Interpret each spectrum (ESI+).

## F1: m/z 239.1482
strong (>30%): 45.0340 [C2H5O+] 89.0593 [C4H9O2+]
medium (5-30%): 87.0430 [C4H7O2+] 91.0556 97.0658
weak (<5%): 83.0849 [C6H11+] 101.0592 [C5H9O2+]
Annotation: Tentatively pentaethylene glycol, OCCOCCOCCOCCOCCO or a related isomer (C10H22O6, [M+H]+). Retention time: 76.5 min.
Possible structures for C10H22O6 [M+H]+ (probability): pentaethylene glycol, OCCOCCOCCOCCOCCO: 24%; none of these: 76%

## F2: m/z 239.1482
strong (>30%): 45.0341 [C2H5O+]
medium (5-30%): 89.0627 123.0546 198.9725
Annotation: [M+H]+ of C10H22O6; best candidate, uncertain: pentaethylene glycol, OCCOCCOCCOCCOCCO. This scan alone may not settle the call. Retention time: 77.1 min.
Possible structures for C10H22O6 [M+H]+ (probability): pentaethylene glycol, OCCOCCOCCOCCOCCO: 61%; none of these: 39%

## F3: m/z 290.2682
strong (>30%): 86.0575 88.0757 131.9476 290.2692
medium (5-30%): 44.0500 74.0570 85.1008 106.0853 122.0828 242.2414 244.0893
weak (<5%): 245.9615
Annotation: C16H36NO3+; most likely C16H35NO3 as [M+H]+. No structure assigned. Retention time: 77.2 min.

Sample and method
Source: Homo sapiens
Mass spectrometer: 6545 Q-TOF LC/MS
Dose: 20 uL injection
Study: Metabolomics Workbench ST001753 - GNPS Modifying Chromatography Conditions for Improved Unknown Feature Identification in Untargeted Metabolomics
Tags: GNPS
